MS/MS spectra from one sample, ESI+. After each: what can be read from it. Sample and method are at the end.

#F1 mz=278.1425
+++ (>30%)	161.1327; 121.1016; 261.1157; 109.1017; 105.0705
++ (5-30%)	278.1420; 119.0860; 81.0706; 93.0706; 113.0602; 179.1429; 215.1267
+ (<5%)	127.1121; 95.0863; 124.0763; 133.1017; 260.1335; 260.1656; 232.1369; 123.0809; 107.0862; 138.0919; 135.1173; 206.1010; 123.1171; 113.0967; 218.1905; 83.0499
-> Likely formula C12H20O4S ([M+NH4]+, ion C12H24NO4S+). Elutes at 229 s.
Peak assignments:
  278.1420 C12H24NO4S+ (precursor)
  261.1157 C12H21O4S+
  179.1429 C12H19O+
  127.1121 C8H15O+
  121.1016 C9H13+
  119.0860 C9H11+
  113.0602 C6H9O2+
  109.1017 C8H13+
  105.0705 C8H9+
  95.0863 C7H11+
  93.0706 C7H9+
  81.0706 C6H9+

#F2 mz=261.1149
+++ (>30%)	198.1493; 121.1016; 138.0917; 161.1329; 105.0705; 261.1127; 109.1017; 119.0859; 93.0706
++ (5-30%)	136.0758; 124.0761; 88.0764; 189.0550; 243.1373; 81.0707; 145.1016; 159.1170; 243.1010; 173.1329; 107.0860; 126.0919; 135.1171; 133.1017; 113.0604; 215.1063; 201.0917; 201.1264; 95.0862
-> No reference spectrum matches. Formula: undetermined. Low-mass fragments fit 173.1329 C13H17+, 159.1170 C12H15+, 145.1016 C11H13+, 135.1171 C10H15+, 133.1017 C10H13+, 121.1016 C9H13+, 119.0859 C9H11+, 113.0604 C6H9O2+, 109.1017 C8H13+, 107.0860 C8H11+, 105.0705 C8H9+, 95.0862 C7H11+, 93.0706 C7H9+, 81.0707 C6H9+. Elutes at 229 s.

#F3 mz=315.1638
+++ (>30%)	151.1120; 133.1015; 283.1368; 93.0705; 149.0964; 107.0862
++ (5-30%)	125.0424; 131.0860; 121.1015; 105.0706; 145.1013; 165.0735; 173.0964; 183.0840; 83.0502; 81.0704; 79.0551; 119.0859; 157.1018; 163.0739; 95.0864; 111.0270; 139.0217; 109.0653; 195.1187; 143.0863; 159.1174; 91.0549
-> Tentative composition C16H27O4S+. Elutes at 230 s.
Peak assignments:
  283.1368 C15H23O3S+
  195.1187 C15H15+
  183.0840 C10H15OS+
  173.0964 C12H13O+
  165.0735 C10H13S+
  159.1174 C12H15+
  157.1018 C12H13+
  151.1120 C10H15O+
  149.0964 C10H13O+
  145.1013 C11H13+
  143.0863 C11H11+
  139.0217 C7H7OS+
  133.1015 C10H13+
  131.0860 C10H11+
  125.0424 C7H9S+
  121.1015 C9H13+
  119.0859 C9H11+
  111.0270 C6H7S+
  109.0653 C7H9O+
  107.0862 C8H11+
  105.0706 C8H9+
  95.0864 C7H11+
  93.0705 C7H9+
  91.0549 C7H7+
  83.0502 C5H7O+
  81.0704 C6H9+
  79.0551 C6H7+

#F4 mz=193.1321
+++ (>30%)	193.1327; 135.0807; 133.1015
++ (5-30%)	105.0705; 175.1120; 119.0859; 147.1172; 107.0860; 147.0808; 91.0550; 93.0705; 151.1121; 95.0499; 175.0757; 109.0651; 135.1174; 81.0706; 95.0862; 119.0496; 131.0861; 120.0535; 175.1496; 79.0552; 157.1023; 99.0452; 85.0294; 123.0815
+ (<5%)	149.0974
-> Tentative composition C9H18N2NaO+. Another ion of the same compound would help confirm this. Elutes at 232 s.

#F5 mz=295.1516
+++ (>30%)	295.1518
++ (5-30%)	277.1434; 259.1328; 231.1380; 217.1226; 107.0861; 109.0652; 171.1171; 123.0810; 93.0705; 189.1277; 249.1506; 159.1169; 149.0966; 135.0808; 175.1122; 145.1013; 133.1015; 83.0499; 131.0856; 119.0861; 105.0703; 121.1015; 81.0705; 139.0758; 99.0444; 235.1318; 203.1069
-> Tentative composition C12H19N6O3+. The call may need more than this one scan. Elutes at 233 s.
Peak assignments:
  295.1518 C12H19N6O3+ (precursor)
  235.1318 C10H15N6O+
  203.1069 C11H13N3O+•
  189.1277 C11H15N3+•
  175.1122 C10H13N3+•
  139.0758 C8H11O2+
  123.0810 C8H11O+
  109.0652 C7H9O+
  107.0861 C8H11+
  105.0703 C8H9+
  99.0444 C5H7O2+
  93.0705 C7H9+
  83.0499 C5H7O+
  81.0705 C6H9+

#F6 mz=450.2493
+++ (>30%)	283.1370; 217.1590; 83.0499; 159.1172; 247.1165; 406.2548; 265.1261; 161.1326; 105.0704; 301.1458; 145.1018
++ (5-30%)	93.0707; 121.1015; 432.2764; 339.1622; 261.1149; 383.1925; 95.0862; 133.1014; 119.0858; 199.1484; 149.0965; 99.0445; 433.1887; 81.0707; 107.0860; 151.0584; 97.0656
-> Tentative composition C24H36NO7+. Elutes at 238 s.
Peak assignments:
  301.1458 C18H21O4+
  217.1590 C15H21O+
  199.1484 C15H19+
  161.1326 C12H17+
  159.1172 C12H15+
  149.0965 C10H13O+
  145.1018 C11H13+
  133.1014 C10H13+
  121.1015 C9H13+
  119.0858 C9H11+
  107.0860 C8H11+
  105.0704 C8H9+
  99.0445 C5H7O2+
  97.0656 C6H9O+
  95.0862 C7H11+
  93.0707 C7H9+
  83.0499 C5H7O+
  81.0707 C6H9+

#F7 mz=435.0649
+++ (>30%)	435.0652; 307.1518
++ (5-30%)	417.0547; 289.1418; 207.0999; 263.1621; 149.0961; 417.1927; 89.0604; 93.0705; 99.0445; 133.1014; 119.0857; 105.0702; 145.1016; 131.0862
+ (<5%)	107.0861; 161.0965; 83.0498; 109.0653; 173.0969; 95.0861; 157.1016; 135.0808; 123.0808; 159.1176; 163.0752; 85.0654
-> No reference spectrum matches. Formula: undetermined. Neutral losses: H2O to 417.0547. Low-mass fragments fit 159.1176 C12H15+, 157.1016 C12H13+, 145.1016 C11H13+, 135.0808 C9H11O+, 133.1014 C10H13+, 131.0862 C10H11+, 123.0808 C8H11O+, 119.0857 C9H11+, 109.0653 C7H9O+, 107.0861 C8H11+, 105.0702 C8H9+, 99.0445 C5H7O2+, 95.0861 C7H11+, 93.0705 C7H9+, 89.0604 C4H9O2+, 85.0654 C5H9O+, 83.0498 C5H7O+. Elutes at 239 s.

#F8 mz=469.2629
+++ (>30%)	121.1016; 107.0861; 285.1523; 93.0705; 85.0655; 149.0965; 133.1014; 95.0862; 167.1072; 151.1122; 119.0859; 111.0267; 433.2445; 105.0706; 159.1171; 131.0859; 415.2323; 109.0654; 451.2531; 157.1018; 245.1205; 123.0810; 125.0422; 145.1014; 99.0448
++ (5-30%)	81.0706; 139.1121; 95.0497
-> Tentative composition C25H41O6S+. Elutes at 245 s.
Peak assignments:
  451.2531 C25H39O5S+
  433.2445 C25H37O4S+
  415.2323 C25H35O3S+
  285.1523 C15H25O3S+
  167.1072 C10H15O2+
  159.1171 C12H15+
  157.1018 C12H13+
  151.1122 C10H15O+
  149.0965 C10H13O+
  145.1014 C11H13+
  139.1121 C9H15O+
  133.1014 C10H13+
  131.0859 C10H11+
  125.0422 C7H9S+
  123.0810 C8H11O+
  121.1016 C9H13+
  119.0859 C9H11+
  111.0267 C6H7S+
  109.0654 C7H9O+
  107.0861 C8H11+
  105.0706 C8H9+
  99.0448 C5H7O2+
  95.0862 C7H11+
  95.0497 C6H7O+
  93.0705 C7H9+
  85.0655 C5H9O+
  81.0706 C6H9+

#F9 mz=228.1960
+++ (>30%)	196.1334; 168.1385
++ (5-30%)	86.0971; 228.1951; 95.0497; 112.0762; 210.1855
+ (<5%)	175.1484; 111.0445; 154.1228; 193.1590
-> Ion formula C13H26NO2+; adduct and structure open. Elutes at 246 s.

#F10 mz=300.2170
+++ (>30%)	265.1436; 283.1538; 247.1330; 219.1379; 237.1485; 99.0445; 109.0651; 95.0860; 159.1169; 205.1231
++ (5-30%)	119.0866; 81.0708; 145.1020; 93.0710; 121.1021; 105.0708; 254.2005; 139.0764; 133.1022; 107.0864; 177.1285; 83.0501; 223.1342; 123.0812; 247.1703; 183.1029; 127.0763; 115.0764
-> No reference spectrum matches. Formula: undetermined. Low-mass fragments fit 139.0764 C8H11O2+, 127.0763 C7H11O2+, 123.0812 C8H11O+, 121.1021 C9H13+, 115.0764 C6H11O2+, 109.0651 C7H9O+, 107.0864 C8H11+, 99.0445 C5H7O2+, 95.0860 C7H11+, 93.0710 C7H9+, 83.0501 C5H7O+, 81.0708 C6H9+. Elutes at 247 s.

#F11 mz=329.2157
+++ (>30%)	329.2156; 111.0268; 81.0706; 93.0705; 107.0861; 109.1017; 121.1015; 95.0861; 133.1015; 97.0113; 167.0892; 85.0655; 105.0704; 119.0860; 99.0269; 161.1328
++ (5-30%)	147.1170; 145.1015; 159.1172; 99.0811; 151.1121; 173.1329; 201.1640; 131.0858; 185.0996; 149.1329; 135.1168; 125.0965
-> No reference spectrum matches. Ranked ion formulas (unconfirmed): C18H33O3S+ (score 0.22, explains 100%). Low-mass fragments fit 151.1121 C10H15O+, 149.1329 C11H17+, 135.1168 C10H15+, 125.0965 C8H13O+, 121.1015 C9H13+, 119.0860 C9H11+, 109.1017 C8H13+, 107.0861 C8H11+, 105.0704 C8H9+, 99.0811 C6H11O+, 95.0861 C7H11+, 93.0705 C7H9+, 85.0655 C5H9O+, 81.0706 C6H9+. Elutes at 252 s.

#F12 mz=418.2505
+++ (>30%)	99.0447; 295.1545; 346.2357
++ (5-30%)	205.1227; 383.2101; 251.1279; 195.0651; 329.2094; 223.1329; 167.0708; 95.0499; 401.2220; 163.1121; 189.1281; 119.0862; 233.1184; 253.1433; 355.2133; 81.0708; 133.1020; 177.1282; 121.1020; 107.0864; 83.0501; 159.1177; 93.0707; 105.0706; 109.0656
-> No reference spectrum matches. Formula: undetermined. Low-mass fragments fit 159.1177 C12H15+, 133.1020 C10H13+, 121.1020 C9H13+, 119.0862 C9H11+, 109.0656 C7H9O+, 107.0864 C8H11+, 105.0706 C8H9+, 99.0447 C5H7O2+, 95.0499 C6H7O+, 93.0707 C7H9+, 83.0501 C5H7O+, 81.0708 C6H9+. Elutes at 253 s.

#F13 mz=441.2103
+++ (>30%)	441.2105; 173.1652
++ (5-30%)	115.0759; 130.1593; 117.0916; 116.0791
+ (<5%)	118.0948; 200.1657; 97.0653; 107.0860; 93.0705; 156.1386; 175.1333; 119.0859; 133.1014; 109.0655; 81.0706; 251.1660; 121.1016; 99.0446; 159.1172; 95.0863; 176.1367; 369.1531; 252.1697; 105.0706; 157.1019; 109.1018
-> Ion formula C20H34NaO9+; adduct and structure open. Another ion of the same compound would help confirm this. Elutes at 261 s.

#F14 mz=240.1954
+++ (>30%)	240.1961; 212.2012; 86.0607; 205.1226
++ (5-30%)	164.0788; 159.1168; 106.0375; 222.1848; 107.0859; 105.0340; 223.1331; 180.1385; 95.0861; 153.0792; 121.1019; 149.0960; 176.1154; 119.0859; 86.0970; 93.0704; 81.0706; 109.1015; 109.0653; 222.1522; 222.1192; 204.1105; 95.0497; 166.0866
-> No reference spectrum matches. Formula: undetermined. Neutral losses: H2O to 222.1848, CO to 212.2012. Low-mass fragments fit 121.1019 C9H13+, 109.1015 C8H13+, 109.0653 C7H9O+, 107.0859 C8H11+, 95.0861 C7H11+, 95.0497 C6H7O+, 93.0704 C7H9+, 86.0970 C5H12N+, 86.0607 C4H8NO+, 81.0706 C6H9+. Elutes at 262 s.

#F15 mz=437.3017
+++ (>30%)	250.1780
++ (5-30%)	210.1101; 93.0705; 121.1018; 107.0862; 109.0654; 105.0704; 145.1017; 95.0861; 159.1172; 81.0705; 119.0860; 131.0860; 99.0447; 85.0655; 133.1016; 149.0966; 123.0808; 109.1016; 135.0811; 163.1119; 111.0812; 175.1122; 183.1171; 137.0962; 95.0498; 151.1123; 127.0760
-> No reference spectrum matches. Ranked ion formulas (unconfirmed): C24H41N2O5+ (score 0.81, explains 94%). Under C24H41N2O5+: assigned ions: 183.1171 C14H15+, 175.1122 C12H15O+, 163.1119 C11H15O+, 159.1172 C12H15+, 151.1123 C10H15O+, 149.0966 C10H13O+, 145.1017 C11H13+, 137.0962 C9H13O+, 135.0811 C9H11O+, 133.1016 C10H13+, 131.0860 C10H11+, 127.0760 C7H11O2+, 123.0808 C8H11O+, 121.1018 C9H13+, 119.0860 C9H11+, 111.0812 C7H11O+, 109.1016 C8H13+, 109.0654 C7H9O+, 107.0862 C8H11+, 105.0704 C8H9+, 99.0447 C5H7O2+, 95.0861 C7H11+, 95.0498 C6H7O+, 93.0705 C7H9+, 85.0655 C5H9O+, 81.0705 C6H9+. Elutes at 265 s.

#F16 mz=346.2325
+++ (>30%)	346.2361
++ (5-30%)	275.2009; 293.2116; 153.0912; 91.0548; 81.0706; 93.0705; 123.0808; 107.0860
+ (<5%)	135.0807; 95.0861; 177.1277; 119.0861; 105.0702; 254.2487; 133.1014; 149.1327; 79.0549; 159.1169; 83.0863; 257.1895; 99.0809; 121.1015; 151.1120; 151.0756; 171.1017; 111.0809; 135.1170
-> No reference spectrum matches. Formula: undetermined. Low-mass fragments fit 159.1169 C12H15+, 149.1327 C11H17+, 135.1170 C10H15+, 133.1014 C10H13+, 123.0808 C8H11O+, 121.1015 C9H13+, 119.0861 C9H11+, 111.0809 C7H11O+, 107.0860 C8H11+, 105.0702 C8H9+, 99.0809 C6H11O+, 95.0861 C7H11+, 93.0705 C7H9+, 91.0548 C7H7+, 83.0863 C6H11+, 81.0706 C6H9+, 79.0549 C6H7+. Elutes at 269 s.

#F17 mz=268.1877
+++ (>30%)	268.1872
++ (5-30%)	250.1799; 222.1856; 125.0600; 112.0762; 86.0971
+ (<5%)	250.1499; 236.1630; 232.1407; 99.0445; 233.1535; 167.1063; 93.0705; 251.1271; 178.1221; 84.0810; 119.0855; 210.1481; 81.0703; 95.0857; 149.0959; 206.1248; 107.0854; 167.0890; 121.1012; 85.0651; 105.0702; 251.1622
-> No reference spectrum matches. Formula: undetermined. Neutral losses: CH4O to 236.1630. Low-mass fragments fit 86.0971 C5H12N+, 85.0651 C5H9O+, 84.0810 C5H10N+. Elutes at 269 s.

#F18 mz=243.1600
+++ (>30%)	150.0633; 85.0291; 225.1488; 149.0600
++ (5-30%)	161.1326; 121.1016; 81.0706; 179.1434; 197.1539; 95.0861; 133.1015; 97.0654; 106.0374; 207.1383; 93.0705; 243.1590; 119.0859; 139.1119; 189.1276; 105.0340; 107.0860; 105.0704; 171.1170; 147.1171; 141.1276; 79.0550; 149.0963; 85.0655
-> Tentative composition C13H23O4+. Elutes at 272 s.
Peak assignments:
  243.1590 C13H23O4+ (precursor)
  225.1488 C13H21O3+
  207.1383 C13H19O2+
  197.1539 C12H21O2+
  189.1276 C13H17O+
  179.1434 C12H19O+
  171.1170 C13H15+
  161.1326 C12H17+
  149.0963 C10H13O+
  147.1171 C11H15+
  141.1276 C9H17O+
  139.1119 C9H15O+
  133.1015 C10H13+
  121.1016 C9H13+
  119.0859 C9H11+
  107.0860 C8H11+
  105.0704 C8H9+
  105.0340 C7H5O+
  97.0654 C6H9O+
  95.0861 C7H11+
  93.0705 C7H9+
  85.0655 C5H9O+
  85.0291 C4H5O2+
  81.0706 C6H9+
  79.0550 C6H7+

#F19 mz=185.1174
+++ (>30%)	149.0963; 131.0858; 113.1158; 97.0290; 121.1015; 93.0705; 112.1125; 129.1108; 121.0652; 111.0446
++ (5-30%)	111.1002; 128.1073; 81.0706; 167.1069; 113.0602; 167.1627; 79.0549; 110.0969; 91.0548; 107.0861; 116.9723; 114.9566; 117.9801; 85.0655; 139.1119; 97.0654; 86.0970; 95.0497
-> Likely formula C10H16O3 ([M+H]+, ion C10H17O3+). Elutes at 275 s.
Peak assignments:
  167.1069 C10H15O2+
  149.0963 C10H13O+
  139.1119 C9H15O+
  131.0858 C10H11+
  121.1015 C9H13+
  121.0652 C8H9O+
  113.0602 C6H9O2+
  111.0446 C6H7O2+
  107.0861 C8H11+
  97.0654 C6H9O+
  97.0290 C5H5O2+
  95.0497 C6H7O+
  93.0705 C7H9+
  91.0548 C7H7+
  85.0655 C5H9O+
  81.0706 C6H9+
  79.0549 C6H7+

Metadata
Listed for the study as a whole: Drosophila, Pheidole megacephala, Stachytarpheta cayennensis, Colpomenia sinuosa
Instrument: Q Exactive
Run details: material: seawater dissolved organic matter; method: C18 reverse phase, positive mode, Q Exactive; latitude and longitude as deposited: 21.64 N, 158.07 W; extract: methanol (100%)
Data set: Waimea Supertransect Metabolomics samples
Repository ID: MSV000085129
